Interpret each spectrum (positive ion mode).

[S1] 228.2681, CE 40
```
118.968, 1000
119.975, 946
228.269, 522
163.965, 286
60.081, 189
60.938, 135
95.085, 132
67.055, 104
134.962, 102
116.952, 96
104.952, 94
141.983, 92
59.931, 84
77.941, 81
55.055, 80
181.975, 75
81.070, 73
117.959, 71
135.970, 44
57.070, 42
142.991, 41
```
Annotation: Tentative composition C15H34N+. Much of the strong signal is not assigned to this ion. The spectrum may be mixed. Retention 799 s.

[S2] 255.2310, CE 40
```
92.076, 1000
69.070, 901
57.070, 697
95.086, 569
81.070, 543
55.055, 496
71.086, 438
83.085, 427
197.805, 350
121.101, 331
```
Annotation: Ion formula C16H31O2+; adduct and structure open. Likely class: Fatty Acyls. (p = 1.00). Retention 797 s.
Peaks: 121.101: C9H13+ (C7H18O2 lost); 95.086: C7H11+ (C9H20O2 lost); 83.085: C6H11+ (C10H20O2 lost); 81.070: C6H9+ (C10H22O2 lost); 71.086: C5H11+ (C11H20O2 lost); 69.070: C5H9+ (C11H22O2 lost); 57.070: C4H9+ (C12H22O2 lost); 55.055: C4H7+

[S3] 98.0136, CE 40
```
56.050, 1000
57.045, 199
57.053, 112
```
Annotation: Not annotated. The spectrum may be mixed. Retention 807 s.

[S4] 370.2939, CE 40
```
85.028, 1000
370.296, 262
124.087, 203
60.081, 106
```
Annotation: C21H40NO4+; most likely C21H40NO4 as [M]+. No structure assigned. Likely class: Fatty Acyls. (p = 0.86). Retention 803 s.
Peaks: 370.296: precursor; 85.028: C4H5O2+; 60.081: C3H10N+

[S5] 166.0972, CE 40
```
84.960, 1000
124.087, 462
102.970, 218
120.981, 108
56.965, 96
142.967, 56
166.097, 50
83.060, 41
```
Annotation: Tentative composition C8H12N3O+. This spectrum alone may not be enough to confirm it. Much of the strong signal is not assigned to this ion. Retention 795 s.

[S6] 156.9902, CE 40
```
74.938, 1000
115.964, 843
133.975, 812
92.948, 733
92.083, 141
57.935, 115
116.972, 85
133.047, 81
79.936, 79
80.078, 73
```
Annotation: Reads as inorganic or metal-containing ion. (p = 0.80). Retention 805 s.

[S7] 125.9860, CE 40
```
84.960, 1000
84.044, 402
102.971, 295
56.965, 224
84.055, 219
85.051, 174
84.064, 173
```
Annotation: Reads as inorganic or metal-containing ion. A better scan would help confirm this. (p = 0.78). Retention 794 s.

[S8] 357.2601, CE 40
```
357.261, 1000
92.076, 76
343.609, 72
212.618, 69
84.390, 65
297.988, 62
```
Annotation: Ion formula C18H38NaO5+; adduct and structure open. This ion alone may not settle the call. Retention 798 s.

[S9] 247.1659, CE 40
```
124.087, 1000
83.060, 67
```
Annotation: Tentative composition C12H19N6+. (p = 0.74). Retention 796 s.
Peaks: 124.087: C6H10N3+ (C6H9N3 lost); 83.060: C4H7N2+ (C8H12N4 lost)

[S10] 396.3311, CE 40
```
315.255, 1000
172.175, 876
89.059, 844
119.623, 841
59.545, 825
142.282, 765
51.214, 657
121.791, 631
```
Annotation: Tentative composition C20H46NO6+. A better scan would help confirm this. Much of the strong signal is not assigned to this ion. Retention 800 s.

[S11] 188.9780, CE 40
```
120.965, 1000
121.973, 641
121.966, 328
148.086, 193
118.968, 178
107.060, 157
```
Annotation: Reads as inorganic or metal-containing ion. (p = 0.80). Retention 802 s.

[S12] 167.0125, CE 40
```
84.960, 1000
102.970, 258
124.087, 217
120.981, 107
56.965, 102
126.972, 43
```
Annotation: Reads as inorganic or metal-containing ion. (p = 0.80). Retention 799 s.

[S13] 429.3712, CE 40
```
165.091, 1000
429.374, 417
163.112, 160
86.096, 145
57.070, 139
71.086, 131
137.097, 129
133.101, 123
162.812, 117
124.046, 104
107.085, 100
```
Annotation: No annotation. Retention 796 s.

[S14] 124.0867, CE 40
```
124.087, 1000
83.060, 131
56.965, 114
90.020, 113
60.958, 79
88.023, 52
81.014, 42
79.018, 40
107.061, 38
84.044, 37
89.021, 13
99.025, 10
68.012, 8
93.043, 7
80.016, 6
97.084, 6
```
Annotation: Ion formula C6H10N3+; adduct and structure open. Possibly formed in the source. Retention 807 s.

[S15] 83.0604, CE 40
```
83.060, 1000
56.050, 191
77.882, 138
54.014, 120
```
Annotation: Tentative composition C4H7N2+. Retention 797 s.

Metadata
Organism: Canis lupus familiaris
Mass spectrometer: Thermo Q Exactive Orbitrap
Material: serum
Sample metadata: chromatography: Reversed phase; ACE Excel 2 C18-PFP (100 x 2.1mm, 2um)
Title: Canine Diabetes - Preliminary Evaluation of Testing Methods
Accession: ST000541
